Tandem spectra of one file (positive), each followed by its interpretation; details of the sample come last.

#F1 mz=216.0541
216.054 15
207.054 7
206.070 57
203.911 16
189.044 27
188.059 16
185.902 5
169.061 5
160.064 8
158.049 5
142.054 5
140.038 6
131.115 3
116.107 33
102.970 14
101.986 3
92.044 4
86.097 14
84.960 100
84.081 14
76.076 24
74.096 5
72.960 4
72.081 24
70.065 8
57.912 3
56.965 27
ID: Reads as calcium adduct ion (CaC7H14NO4+). Confidence 0.83. RT 0.4 min.

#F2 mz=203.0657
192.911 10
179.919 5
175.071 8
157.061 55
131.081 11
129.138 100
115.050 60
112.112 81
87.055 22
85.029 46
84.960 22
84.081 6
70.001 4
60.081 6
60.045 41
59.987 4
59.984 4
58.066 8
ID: Composition C7H11N2O5+; not identified further. This scan alone may not settle the call. Confidence 0.97. RT 0.7 min.
Peak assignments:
  175.071 = C6H11N2O4+
  157.061 = C6H9N2O3+
  131.081 = C5H11N2O2+
  115.050 = C4H7N2O2+
  87.055 = C3H7N2O+
  85.029 = C4H5O2+
  84.081 = C5H10N+
  60.045 = C2H6NO+
  58.066 = C3H8N+

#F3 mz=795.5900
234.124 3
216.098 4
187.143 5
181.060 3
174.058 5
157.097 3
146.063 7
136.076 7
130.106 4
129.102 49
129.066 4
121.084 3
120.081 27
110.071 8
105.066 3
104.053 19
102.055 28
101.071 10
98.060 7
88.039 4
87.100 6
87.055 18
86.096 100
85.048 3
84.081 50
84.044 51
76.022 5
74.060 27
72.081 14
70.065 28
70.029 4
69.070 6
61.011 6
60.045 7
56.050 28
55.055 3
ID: By mass alone: 136.076 C8H10NO+, 129.102 C6H13N2O+, 120.081 C8H10N+, 110.071 C5H8N3+, 102.055 C4H8NO2+, 101.071 C4H9N2O+, 98.060 C5H8NO+, 87.055 C3H7N2O+, 86.096 C5H12N+, 84.081 C5H10N+, 84.044 C4H6NO+, 74.060 C3H8NO+, 72.081 C4H10N+, 70.065 C4H8N+, 69.070 C5H9+, 60.045 C2H6NO+, 56.050 C3H6N+. Commonly read as 120.081 (phenylalanine immonium), 86.096 (leucine or isoleucine immonium), 84.081 (lysine or pipecolate immonium), though other structures fit. RT 4.1 min.

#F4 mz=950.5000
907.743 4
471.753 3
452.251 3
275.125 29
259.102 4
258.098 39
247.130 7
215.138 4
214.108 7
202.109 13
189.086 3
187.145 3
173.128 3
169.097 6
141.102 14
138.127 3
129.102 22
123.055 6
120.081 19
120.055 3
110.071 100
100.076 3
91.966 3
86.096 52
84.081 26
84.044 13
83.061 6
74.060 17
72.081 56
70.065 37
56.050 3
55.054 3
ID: Best ion formula, uncertain: C52H68N7O10+. Confidence 0.80. RT 4.2 min.
Peak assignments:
  275.125 = C12H15N6O2+
  247.130 = C11H15N6O+
  215.138 = C10H19N2O3+
  214.108 = C11H12N5+
  202.109 = C10H12N5+
  169.097 = C8H13N2O2+
  141.102 = C7H13N2O+
  129.102 = C6H13N2O+
  123.055 = C6H7N2O+
  120.081 = C8H10N+
  110.071 = C5H8N3+
  86.096 = C5H12N+
  84.081 = C5H10N+
  84.044 = C4H6NO+
  83.061 = C4H7N2+
  74.060 = C3H8NO+
  72.081 = C4H10N+
  70.065 = C4H8N+

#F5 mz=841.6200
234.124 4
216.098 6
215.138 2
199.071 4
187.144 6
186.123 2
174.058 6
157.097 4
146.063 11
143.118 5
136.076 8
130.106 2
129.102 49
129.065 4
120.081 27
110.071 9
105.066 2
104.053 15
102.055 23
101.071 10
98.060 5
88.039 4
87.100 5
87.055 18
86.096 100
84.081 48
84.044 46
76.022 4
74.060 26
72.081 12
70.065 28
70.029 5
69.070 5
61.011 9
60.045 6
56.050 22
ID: By mass alone: 136.076 C8H10NO+, 129.102 C6H13N2O+, 120.081 C8H10N+, 110.071 C5H8N3+, 102.055 C4H8NO2+, 101.071 C4H9N2O+, 98.060 C5H8NO+, 87.055 C3H7N2O+, 86.096 C5H12N+, 84.081 C5H10N+, 84.044 C4H6NO+, 74.060 C3H8NO+, 72.081 C4H10N+, 70.065 C4H8N+, 70.029 C3H4NO+, 69.070 C5H9+, 60.045 C2H6NO+, 56.050 C3H6N+. Commonly read as 120.081 (phenylalanine immonium), 86.096 (leucine or isoleucine immonium), 84.081 (lysine or pipecolate immonium), though other structures fit. RT 4.2 min.

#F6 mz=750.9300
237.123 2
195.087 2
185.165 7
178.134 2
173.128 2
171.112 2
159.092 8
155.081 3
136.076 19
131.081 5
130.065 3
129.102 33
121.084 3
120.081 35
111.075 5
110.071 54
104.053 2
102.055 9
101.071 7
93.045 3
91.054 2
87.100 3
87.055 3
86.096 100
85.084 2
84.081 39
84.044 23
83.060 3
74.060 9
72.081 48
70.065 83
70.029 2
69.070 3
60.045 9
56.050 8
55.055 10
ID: By mass alone: 159.092 C10H11N2+, 136.076 C8H10NO+, 131.081 C5H11N2O2+, 129.102 C6H13N2O+, 120.081 C8H10N+, 110.071 C5H8N3+, 102.055 C4H8NO2+, 101.071 C4H9N2O+, 86.096 C5H12N+, 84.081 C5H10N+, 84.044 C4H6NO+, 74.060 C3H8NO+, 72.081 C4H10N+, 70.065 C4H8N+, 60.045 C2H6NO+, 56.050 C3H6N+, 55.055 C4H7+. Commonly read as 136.076 (tyrosine immonium), 120.081 (phenylalanine immonium), 110.071 (histidine immonium), though other structures fit. RT 4.5 min.

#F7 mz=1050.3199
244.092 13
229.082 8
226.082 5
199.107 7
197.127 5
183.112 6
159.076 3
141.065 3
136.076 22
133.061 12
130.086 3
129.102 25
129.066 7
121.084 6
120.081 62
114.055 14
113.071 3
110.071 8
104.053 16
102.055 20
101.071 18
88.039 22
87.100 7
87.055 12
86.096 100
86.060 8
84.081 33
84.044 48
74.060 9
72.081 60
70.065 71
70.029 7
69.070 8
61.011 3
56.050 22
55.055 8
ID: By mass alone: 136.076 C8H10NO+, 129.102 C6H13N2O+, 129.066 C5H9N2O2+, 120.081 C8H10N+, 114.055 C5H8NO2+, 110.071 C5H8N3+, 102.055 C4H8NO2+, 101.071 C4H9N2O+, 88.039 C3H6NO2+, 87.055 C3H7N2O+, 86.096 C5H12N+, 86.060 C4H8NO+, 84.081 C5H10N+, 84.044 C4H6NO+, 74.060 C3H8NO+, 72.081 C4H10N+, 70.065 C4H8N+, 70.029 C3H4NO+, 69.070 C5H9+, 56.050 C3H6N+, 55.055 C4H7+. Commonly read as 136.076 (tyrosine immonium), 120.081 (phenylalanine immonium), 86.096 (leucine or isoleucine immonium), though other structures fit. RT 4.8 min.

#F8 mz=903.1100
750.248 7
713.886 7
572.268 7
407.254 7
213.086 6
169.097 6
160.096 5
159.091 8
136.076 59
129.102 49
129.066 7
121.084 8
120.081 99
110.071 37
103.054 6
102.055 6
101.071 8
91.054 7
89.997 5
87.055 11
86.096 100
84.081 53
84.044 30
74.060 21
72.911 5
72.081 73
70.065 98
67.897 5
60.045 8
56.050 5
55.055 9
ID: By mass alone: 169.097 C8H13N2O2+, 160.096 C7H14NO3+, 159.091 C10H11N2+, 136.076 C8H10NO+, 129.102 C6H13N2O+, 129.066 C5H9N2O2+, 120.081 C8H10N+, 110.071 C5H8N3+, 103.054 C8H7+, 102.055 C4H8NO2+, 101.071 C4H9N2O+, 91.054 C7H7+, 87.055 C3H7N2O+, 86.096 C5H12N+, 84.081 C5H10N+, 84.044 C4H6NO+, 74.060 C3H8NO+, 72.081 C4H10N+, 70.065 C4H8N+, 60.045 C2H6NO+, 55.055 C4H7+. Commonly read as 136.076 (tyrosine immonium), 120.081 (phenylalanine immonium), 110.071 (histidine immonium), though other structures fit. RT 5.1 min.

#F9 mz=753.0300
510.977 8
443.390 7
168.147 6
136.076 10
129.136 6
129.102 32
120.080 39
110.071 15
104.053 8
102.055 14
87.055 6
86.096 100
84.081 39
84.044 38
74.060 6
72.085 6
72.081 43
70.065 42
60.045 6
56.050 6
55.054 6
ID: By mass alone: 136.076 C8H10NO+, 129.102 C6H13N2O+, 120.080 C8H10N+, 110.071 C5H8N3+, 102.055 C4H8NO2+, 87.055 C3H7N2O+, 86.096 C5H12N+, 84.081 C5H10N+, 84.044 C4H6NO+, 74.060 C3H8NO+, 72.081 C4H10N+, 70.065 C4H8N+, 60.045 C2H6NO+, 56.050 C3H6N+, 55.054 C4H7+. Commonly read as 120.080 (phenylalanine immonium), 110.071 (histidine immonium), 86.096 (leucine or isoleucine immonium), though other structures fit. RT 5.3 min.

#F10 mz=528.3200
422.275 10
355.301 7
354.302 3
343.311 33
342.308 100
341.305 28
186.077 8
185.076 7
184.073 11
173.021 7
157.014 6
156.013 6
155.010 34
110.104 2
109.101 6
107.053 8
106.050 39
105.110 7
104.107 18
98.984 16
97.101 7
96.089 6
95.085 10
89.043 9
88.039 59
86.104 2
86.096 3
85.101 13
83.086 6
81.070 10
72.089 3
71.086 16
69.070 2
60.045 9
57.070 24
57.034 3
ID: Composition C24H49NO9P+; not identified further. What was isolated is the M+2 isotope of that ion. Confidence 0.92. RT 6.8 min.

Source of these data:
Organism or sample type: Mus musculus
Mass spectrometer: Q Exactive
Preparation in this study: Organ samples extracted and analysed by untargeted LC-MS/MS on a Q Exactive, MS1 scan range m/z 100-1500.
Sample metadata: sex: female
Study: ABX 3D Mouse Plates 22-28
Keywords: 3DMouse
Accession: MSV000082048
